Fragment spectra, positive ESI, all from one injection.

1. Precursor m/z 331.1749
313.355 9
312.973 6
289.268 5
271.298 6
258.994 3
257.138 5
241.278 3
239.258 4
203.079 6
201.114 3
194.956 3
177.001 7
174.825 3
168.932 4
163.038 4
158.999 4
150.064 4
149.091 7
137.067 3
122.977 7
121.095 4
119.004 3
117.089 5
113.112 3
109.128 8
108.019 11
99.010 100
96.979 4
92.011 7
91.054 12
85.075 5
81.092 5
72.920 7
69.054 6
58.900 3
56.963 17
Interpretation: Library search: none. No confident formula. Retention 2416 s.

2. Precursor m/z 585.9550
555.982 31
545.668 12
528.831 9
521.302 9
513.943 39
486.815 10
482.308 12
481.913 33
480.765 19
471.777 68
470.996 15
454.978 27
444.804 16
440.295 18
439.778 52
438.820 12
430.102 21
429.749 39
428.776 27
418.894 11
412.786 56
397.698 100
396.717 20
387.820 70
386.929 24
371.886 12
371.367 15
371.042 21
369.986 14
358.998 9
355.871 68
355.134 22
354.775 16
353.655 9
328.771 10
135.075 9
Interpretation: Likely inorganic or metal-containing ion. Retention 2414 s.

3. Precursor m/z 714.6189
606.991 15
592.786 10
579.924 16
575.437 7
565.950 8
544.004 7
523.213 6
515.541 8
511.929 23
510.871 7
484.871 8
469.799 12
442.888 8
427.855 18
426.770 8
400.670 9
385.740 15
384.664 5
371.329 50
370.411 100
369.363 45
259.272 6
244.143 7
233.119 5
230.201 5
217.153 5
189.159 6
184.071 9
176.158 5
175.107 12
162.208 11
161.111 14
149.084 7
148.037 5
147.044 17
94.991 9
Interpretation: Ion formula C49H80NO2+; adduct and structure open. This scan alone may not settle the call. Some main peaks are unassigned, so the spectrum may be mixed. Retention 2429 s.

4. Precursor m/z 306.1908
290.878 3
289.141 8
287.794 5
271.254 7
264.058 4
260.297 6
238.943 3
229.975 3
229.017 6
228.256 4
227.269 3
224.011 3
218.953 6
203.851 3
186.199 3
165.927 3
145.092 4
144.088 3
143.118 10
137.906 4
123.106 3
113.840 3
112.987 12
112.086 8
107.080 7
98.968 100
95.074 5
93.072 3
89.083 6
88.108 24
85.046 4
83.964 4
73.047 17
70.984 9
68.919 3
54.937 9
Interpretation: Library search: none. No confident formula. Retention 2417 s.

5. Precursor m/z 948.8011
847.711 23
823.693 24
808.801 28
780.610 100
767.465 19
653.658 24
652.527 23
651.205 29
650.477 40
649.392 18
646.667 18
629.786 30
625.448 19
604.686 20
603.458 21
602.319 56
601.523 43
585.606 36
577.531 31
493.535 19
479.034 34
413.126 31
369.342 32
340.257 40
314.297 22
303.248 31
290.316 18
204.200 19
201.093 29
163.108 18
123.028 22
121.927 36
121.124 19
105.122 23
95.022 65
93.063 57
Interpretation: Ion formula C61H106NO6+; adduct and structure open. Retention 2431 s.

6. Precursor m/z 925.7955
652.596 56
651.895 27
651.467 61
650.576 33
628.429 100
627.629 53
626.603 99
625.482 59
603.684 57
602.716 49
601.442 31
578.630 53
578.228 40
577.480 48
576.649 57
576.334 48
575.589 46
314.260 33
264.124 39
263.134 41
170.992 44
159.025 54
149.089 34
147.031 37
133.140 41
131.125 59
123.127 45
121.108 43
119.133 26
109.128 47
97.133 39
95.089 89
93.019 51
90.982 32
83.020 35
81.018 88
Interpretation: Ion formula probably C58H105N2O6+. Another ion of the same compound would help confirm this. Retention 2415 s.

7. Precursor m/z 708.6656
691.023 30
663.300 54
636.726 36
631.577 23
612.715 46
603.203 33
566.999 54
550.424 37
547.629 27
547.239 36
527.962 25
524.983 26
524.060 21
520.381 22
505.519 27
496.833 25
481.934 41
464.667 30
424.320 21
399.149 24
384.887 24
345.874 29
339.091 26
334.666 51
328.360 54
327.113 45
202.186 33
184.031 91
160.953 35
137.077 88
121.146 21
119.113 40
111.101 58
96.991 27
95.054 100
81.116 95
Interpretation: Ion formula probably C48H86NO2+. Retention 2415 s.

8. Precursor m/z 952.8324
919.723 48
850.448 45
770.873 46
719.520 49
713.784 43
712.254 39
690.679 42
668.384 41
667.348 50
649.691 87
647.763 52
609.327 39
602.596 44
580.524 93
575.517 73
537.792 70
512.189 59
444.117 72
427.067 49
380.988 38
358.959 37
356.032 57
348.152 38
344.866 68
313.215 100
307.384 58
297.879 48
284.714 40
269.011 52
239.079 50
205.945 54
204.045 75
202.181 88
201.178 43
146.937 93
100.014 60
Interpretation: Ion formula probably C61H110NO6+. Retention 2425 s.

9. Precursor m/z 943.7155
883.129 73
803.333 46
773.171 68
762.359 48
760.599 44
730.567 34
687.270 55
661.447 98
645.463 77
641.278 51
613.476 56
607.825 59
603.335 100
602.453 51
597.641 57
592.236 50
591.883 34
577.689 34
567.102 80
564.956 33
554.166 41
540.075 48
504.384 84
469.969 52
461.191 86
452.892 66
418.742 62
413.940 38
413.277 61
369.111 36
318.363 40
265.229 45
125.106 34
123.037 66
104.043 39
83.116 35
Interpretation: Ion formula probably C59H100KO6+. Another ion of the same compound would help confirm this. Some main peaks are unassigned, so the spectrum may be mixed. Retention 2419 s.

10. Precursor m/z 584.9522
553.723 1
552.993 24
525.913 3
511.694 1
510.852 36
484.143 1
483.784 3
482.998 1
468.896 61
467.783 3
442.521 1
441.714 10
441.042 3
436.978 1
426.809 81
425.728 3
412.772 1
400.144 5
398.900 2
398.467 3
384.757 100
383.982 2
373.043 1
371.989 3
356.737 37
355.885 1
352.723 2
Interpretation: Likely inorganic or metal-containing ion. Retention 2425 s.

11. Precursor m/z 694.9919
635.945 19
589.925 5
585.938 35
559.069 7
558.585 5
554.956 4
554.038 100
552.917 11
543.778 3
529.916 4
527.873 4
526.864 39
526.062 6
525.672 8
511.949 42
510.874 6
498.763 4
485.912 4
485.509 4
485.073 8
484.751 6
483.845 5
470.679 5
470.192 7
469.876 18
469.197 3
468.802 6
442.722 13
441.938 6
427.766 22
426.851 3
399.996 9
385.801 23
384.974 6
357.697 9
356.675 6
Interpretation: Likely inorganic or metal-containing ion. Retention 2414 s.

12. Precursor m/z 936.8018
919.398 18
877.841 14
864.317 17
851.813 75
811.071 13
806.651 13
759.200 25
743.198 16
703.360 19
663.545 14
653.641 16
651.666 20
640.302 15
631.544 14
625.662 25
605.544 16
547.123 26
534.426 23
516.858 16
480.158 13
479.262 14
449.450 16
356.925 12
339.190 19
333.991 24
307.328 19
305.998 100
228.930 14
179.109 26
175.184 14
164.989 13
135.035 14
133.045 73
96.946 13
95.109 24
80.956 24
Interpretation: Ion formula probably C60H106NO6+. Some main peaks are unassigned, so the spectrum may be mixed. Retention 2424 s.

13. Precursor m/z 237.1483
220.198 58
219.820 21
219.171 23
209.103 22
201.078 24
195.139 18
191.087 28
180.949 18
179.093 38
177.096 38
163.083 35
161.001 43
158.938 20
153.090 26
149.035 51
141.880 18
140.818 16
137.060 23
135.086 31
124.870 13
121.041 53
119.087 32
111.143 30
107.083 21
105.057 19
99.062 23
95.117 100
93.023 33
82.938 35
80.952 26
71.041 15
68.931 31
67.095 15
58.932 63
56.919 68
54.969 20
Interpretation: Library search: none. No confident formula. Retention 2413 s.

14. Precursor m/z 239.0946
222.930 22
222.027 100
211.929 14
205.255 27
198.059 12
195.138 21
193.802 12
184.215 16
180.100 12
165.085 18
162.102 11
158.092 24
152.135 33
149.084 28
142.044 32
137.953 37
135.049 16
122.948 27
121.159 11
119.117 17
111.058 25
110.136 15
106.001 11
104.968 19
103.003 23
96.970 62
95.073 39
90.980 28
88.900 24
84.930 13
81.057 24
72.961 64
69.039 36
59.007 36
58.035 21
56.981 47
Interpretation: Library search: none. No confident formula. Retention 2412 s.

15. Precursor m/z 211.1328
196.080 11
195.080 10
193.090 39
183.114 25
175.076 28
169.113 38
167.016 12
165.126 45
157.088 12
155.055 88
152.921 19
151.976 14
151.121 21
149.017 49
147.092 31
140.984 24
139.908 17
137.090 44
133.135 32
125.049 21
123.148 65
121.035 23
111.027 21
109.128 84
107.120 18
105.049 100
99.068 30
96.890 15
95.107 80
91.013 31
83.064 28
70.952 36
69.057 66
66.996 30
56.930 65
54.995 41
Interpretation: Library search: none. No confident formula. Neutral losses: CH2O2 to 165.126. Retention 2429 s.

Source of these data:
Organism: Homo sapiens
Instrument: Orbitrap Eclipse
This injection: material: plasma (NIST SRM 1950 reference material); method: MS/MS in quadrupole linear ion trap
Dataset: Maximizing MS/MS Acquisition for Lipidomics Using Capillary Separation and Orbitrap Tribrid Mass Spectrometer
